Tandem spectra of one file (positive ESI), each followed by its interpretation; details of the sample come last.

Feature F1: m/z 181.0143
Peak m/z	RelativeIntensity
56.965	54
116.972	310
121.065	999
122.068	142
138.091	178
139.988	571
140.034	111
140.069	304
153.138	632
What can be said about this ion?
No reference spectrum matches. No formula scored well. RT = 710 s

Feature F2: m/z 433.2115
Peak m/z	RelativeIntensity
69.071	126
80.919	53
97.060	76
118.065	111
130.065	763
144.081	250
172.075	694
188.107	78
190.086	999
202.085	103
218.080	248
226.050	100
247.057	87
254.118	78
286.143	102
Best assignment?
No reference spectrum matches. Candidate ion formulas, none certain: C26H29N2O4+ 0.48; C18H33N4O6S+ 0.08. Low-mass fragments fit 144.081 C10H10N+, 130.065 C9H8N+, 118.065 C8H8N+, 69.071 C5H9+. Possible markers: 130.065 (indole methylene). RT = 710 s

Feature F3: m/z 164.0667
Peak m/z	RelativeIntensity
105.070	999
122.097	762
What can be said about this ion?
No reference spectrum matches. No formula scored well. Low-mass fragments fit 105.070 C8H9+. RT = 711 s

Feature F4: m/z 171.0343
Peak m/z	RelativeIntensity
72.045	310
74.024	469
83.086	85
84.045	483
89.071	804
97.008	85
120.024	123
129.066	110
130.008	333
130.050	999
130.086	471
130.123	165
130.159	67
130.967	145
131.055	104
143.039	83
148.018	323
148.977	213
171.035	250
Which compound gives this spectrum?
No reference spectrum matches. No formula scored well. Low-mass fragments fit 84.045 C4H6NO+. Possible markers: 84.045 (glutamate or glutamine fragment). RT = 711 s

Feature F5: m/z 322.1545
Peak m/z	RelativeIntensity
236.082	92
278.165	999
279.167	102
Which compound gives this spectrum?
Best ion formula, uncertain: C19H20N3O2+. Confidence 0.68. RT = 713 s.
Peak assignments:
236.082 = C14H10N3O+
278.165 = C18H20N3+

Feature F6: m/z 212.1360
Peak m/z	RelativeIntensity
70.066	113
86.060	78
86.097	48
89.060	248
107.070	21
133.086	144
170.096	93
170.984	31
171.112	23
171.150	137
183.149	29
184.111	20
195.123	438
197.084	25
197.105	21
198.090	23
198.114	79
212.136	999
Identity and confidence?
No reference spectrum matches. No formula scored well. Low-mass fragments fit 89.060 C4H9O2+, 86.097 C5H12N+, 86.060 C4H8NO+, 70.066 C4H8N+. Possible markers: 89.060 (polyethylene glycol unit), 70.066 (proline immonium). RT = 713 s

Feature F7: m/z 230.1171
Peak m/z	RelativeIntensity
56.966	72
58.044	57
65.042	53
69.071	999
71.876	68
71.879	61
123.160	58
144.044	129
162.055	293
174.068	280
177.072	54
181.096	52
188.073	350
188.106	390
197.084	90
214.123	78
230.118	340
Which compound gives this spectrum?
C14H16NO2+; most likely C14H15NO2 as [M+H]+. No structure assigned. Confidence 0.72. RT = 714 s.
Peak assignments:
69.071 = C5H9+
144.044 = C9H6NO+
162.055 = C9H8NO2+
174.068 = C11H10O2+•
188.106 = C12H14NO+
230.118 = C14H16NO2+ precursor

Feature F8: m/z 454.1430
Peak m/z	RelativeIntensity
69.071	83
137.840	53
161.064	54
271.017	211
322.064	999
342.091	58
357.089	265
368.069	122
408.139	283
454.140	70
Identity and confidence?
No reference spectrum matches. Candidate ion formulas, none certain: C23H24N3O5S+ 0.80. Top candidate: [M+H]+ of C23H23N3O5S. Under C23H24N3O5S+: main product ions: 408.139 C22H22N3O3S+, 368.069 C18H14N3O4S+, 357.089 C18H17N2O4S+, 342.091 C17H16N3O3S+, 322.064 C17H12N3O2S+, 271.017 C13H7N2O3S+, 69.071 C5H9+. Neutral losses: CH2O2 to 408.139. RT = 714 s

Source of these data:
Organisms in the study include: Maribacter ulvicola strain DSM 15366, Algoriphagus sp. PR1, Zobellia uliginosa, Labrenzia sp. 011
Extract: SPE with methanol steps (20, 50, 100%)
Medium: marine broth
Study: SPE extracts of four marine bacteria cultured in marine broth
Accession: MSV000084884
